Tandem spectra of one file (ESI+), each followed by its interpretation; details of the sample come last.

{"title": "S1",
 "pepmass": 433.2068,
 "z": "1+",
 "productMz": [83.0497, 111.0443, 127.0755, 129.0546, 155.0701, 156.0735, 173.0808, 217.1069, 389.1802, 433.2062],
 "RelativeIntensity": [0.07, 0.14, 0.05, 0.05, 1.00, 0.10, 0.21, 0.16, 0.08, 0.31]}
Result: Peaks explained: 389.1802 C18H29O9+, 217.1069 C10H17O5+, 129.0546 C6H9O3+, 127.0755 C7H11O2+, 111.0443 C6H7O2+, 83.0497 C5H7O+. Tentatively 1,4,7,14,17,20-hexaoxacyclohexacosane-8,13,21,26-tetrone, O=C1CCCCC(=O)OCCOCCOC(=O)CCCCC(=O)OCCOCCO1 (C20H32O10, [M+H]+). Likely class: Carboxylic acids and derivatives. (p = 0.67). Elutes at 172 s.
Possible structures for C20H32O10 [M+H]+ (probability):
- 1,4,7,14,17,20-hexaoxacyclohexacosane-8,13,21,26-tetrone, O=C1CCCCC(=O)OCCOCCOC(=O)CCCCC(=O)OCCOCCO1 (67%)
- something else (33%)

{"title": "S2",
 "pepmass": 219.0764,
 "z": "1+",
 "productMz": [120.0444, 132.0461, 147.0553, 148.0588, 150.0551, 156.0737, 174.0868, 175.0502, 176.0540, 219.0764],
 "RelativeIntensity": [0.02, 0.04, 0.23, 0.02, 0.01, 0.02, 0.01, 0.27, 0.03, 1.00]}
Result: Fragments: 175.0502 C9H7N2O2+, 147.0553 C8H7N2O+. Ion C11H11N2O3+, likely [M+H]+ of C11H10N2O3; structure open. (p = 0.73). Elutes at 171 s.

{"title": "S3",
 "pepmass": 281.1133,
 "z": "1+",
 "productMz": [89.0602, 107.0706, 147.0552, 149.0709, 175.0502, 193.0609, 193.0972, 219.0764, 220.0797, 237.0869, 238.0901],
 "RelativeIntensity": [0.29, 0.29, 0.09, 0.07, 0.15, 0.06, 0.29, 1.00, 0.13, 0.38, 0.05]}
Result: Tentative composition C13H17N2O5+. This scan alone may not settle the call. (p = 0.84). Elutes at 176 s.
Possible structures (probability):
- Cc1ccc(NC(=O)OCCO)cc1NC(=O)OCCO as [M+H-H2O]+ (24%)
- C=COC(=O)Nc1cc(NC(=O)OCCO)ccc1C as [M+H]+ (in silico) (3%)
- something else (73%)

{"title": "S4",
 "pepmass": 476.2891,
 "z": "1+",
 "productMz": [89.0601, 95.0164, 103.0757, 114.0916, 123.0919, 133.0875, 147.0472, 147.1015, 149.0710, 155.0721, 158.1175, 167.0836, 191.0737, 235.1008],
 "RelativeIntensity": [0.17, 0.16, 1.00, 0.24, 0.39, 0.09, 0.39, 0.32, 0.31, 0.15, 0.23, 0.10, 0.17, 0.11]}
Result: Low-mass fragments fit 123.0919 C7H11N2+, 89.0601 C4H9O2+. Elutes at 174 s.

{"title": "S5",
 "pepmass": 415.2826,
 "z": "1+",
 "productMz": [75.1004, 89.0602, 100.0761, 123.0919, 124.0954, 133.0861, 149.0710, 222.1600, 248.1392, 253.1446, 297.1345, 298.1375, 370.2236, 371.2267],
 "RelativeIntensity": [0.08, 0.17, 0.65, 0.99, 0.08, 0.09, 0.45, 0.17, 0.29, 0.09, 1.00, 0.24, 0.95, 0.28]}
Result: Precursor loses C2H7N to 370.2236. Low-mass fragments fit 123.0919 C7H11N2+, 89.0602 C4H9O2+. Elutes at 175 s.

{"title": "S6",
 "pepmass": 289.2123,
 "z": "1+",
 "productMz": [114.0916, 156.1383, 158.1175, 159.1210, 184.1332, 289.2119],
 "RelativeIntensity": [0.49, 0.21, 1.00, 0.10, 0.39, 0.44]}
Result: Peaks explained: 184.1332 C10H18NO2+, 158.1175 C8H16NO2+, 156.1383 C9H18NO+, 114.0916 C6H12NO+. Tentative composition C14H29N2O4+. (p = 0.59). Elutes at 176 s.

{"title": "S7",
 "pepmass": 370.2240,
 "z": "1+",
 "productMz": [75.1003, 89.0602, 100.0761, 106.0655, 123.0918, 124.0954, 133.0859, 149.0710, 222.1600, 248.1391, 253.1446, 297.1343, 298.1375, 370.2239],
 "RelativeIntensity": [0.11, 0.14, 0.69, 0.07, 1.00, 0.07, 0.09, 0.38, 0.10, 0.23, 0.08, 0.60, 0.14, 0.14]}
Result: Peaks explained: 297.1343 C16H17N4O2+, 123.0918 C7H11N2+, 100.0761 C5H10NO+. Ion C20H28N5O2+, likely [M+H]+ of C20H27N5O2; structure open. (p = 0.90). Elutes at 175 s.

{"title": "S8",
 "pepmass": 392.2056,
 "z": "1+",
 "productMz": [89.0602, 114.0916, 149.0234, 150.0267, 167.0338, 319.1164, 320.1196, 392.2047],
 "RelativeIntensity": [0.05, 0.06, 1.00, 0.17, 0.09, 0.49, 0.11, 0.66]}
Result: Ion C20H27N5NaO2+, likely [M+Na]+ of C20H27N5O2; structure open. Another ion of the same compound would help confirm this. (p = 0.83). Elutes at 177 s.

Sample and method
Organism or sample type: Homo sapiens
Mass spectrometer: Q Exactive
Study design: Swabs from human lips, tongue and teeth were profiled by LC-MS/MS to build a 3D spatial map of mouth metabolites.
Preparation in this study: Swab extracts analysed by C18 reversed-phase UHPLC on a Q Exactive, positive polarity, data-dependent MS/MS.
Material: mouth swab
Method: C18 RP-UHPLC, Q Exactive, positive mode
Title: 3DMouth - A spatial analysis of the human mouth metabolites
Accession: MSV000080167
